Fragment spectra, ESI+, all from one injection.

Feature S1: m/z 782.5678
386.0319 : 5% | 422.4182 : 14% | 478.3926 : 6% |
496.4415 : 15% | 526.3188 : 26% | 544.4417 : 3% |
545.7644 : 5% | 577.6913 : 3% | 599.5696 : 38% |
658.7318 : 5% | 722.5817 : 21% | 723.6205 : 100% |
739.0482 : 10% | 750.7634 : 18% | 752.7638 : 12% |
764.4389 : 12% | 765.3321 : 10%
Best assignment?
Tentative composition C44H81NO8P+. Much of the strong signal is not assigned to this ion. RT 12.7 min.

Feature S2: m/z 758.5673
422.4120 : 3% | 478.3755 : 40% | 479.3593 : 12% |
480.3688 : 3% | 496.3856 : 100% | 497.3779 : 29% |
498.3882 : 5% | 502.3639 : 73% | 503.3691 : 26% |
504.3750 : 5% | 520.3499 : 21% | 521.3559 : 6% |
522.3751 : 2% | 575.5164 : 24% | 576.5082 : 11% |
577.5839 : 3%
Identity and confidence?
Tentative composition C42H81NO8P+. RT 13.0 min.
Fragment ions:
- 502.3639 C27H53NO5P+
- 497.3779 C29H54O4P+

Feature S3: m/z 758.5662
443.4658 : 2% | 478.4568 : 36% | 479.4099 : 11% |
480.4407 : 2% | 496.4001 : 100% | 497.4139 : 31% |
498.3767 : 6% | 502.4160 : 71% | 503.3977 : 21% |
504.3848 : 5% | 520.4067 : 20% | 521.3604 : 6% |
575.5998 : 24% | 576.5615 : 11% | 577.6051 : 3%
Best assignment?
Tentatively the lipid PC 34:2 (C42H80NO8P, [M+H]+). This scan alone may not settle the call. RT 13.0 min.
Fragment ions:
- 521.3604 C27H54O7P+
- 497.4139 C30H58O3P+
- 496.4001 C29H54NO5+
- 479.4099 C30H55O4+

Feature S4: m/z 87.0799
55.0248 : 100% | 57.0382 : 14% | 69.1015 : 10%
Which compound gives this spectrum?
Tentative composition C5H11O+. This scan alone may not settle the call. Much of the strong signal is not assigned to this ion. RT 12.3 min.

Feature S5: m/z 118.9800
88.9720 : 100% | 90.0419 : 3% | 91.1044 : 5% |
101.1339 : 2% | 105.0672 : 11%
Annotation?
Likely inorganic or metal-containing ion. This scan alone may not settle the call. RT 12.6 min.

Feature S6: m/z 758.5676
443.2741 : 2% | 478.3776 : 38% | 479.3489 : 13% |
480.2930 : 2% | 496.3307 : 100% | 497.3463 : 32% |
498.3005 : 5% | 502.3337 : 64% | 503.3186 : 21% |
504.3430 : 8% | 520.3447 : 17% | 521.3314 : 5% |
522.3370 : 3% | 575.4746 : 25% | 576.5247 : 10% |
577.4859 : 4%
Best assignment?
Tentative composition C42H81NO8P+. This scan alone may not settle the call. RT 13.1 min.
Fragment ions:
- 520.3447 C26H51NO7P+
- 504.3430 C26H51NO6P+
- 479.3489 C25H52O6P+

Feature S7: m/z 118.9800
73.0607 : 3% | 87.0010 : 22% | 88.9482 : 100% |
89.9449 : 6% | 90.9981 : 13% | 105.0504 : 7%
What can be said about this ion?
Likely inorganic or metal-containing ion. This scan alone may not settle the call. RT 12.3 min.

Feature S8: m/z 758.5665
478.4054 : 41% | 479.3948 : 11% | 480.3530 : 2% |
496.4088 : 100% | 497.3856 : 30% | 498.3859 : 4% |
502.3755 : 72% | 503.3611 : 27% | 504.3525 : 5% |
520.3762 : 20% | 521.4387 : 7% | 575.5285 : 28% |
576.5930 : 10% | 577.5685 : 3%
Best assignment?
Tentatively the lipid PC 34:2 (C42H80NO8P, [M+H]+). This scan alone may not settle the call. RT 13.0 min.
Fragment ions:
- 520.3762 C27H55NO6P+
- 496.4088 C26H59NO5P+
- 478.4054 C26H57NO4P+

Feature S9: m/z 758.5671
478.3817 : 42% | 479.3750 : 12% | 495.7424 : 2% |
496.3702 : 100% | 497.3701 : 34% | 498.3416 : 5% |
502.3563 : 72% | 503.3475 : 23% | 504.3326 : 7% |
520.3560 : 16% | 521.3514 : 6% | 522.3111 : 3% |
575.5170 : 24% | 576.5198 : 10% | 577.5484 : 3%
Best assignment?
Tentative composition C42H81NO8P+. This scan alone may not settle the call. RT 13.1 min.
Fragment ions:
- 503.3475 C27H52O6P+
- 479.3750 C29H51O5+

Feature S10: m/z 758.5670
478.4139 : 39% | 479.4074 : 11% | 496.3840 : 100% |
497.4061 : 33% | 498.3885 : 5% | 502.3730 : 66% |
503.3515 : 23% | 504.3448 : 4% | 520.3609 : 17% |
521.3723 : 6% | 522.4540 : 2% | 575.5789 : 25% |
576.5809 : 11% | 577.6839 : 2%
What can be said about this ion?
Tentative composition C42H81NO8P+. This scan alone may not settle the call. RT 12.9 min.

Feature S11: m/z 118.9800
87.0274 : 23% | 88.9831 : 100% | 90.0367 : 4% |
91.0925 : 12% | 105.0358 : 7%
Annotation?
Likely inorganic or metal-containing ion. This scan alone may not settle the call. RT 12.3 min.

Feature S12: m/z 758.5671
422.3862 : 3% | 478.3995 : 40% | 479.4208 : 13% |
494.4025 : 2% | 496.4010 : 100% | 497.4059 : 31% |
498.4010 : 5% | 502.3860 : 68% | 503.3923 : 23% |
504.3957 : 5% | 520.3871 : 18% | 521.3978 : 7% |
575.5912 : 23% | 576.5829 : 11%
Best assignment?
Tentatively the lipid PC 34:2 (C42H80NO8P, [M+H]+). This scan alone may not settle the call. RT 12.9 min.
Fragment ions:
- 521.3978 C28H58O6P+
- 496.4010 C29H54NO5+
- 479.4208 C27H60O4P+
- 478.3995 C26H57NO4P+

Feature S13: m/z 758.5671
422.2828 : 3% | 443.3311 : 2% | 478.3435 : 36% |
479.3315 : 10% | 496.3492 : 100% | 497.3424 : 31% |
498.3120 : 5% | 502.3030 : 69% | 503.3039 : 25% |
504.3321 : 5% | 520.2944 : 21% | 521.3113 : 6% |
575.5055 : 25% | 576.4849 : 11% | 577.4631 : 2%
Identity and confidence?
Tentative composition C42H81NO8P+. This scan alone may not settle the call. RT 12.9 min.
Fragment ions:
- 575.5055 C37H67O4+

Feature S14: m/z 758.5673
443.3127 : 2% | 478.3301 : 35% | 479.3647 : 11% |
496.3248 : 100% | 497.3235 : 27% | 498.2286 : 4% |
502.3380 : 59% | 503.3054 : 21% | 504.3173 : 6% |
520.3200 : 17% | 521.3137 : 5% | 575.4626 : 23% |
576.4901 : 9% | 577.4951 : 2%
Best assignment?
Tentative composition C42H81NO8P+. This scan alone may not settle the call. RT 13.0 min.

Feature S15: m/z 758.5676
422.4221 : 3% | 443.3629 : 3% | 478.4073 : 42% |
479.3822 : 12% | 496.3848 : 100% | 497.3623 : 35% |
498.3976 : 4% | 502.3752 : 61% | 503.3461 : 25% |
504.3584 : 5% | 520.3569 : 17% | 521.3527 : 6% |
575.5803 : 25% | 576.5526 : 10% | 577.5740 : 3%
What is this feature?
Tentative composition C42H81NO8P+. This scan alone may not settle the call. RT 13.0 min.

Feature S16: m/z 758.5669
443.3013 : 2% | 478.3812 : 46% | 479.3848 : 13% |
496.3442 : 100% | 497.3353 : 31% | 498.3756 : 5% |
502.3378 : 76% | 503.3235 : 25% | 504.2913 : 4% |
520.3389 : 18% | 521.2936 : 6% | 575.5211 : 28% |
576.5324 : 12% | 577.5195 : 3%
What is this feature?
Tentative composition C42H81NO8P+. This scan alone may not settle the call. RT 12.9 min.
Fragment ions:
- 520.3389 C26H51NO7P+
- 496.3442 C24H51NO7P+

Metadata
Species: Homo sapiens
MS platform: LTQ Orbitrap Velos (Thermo Scientific)
Material: maternal plasma
Project: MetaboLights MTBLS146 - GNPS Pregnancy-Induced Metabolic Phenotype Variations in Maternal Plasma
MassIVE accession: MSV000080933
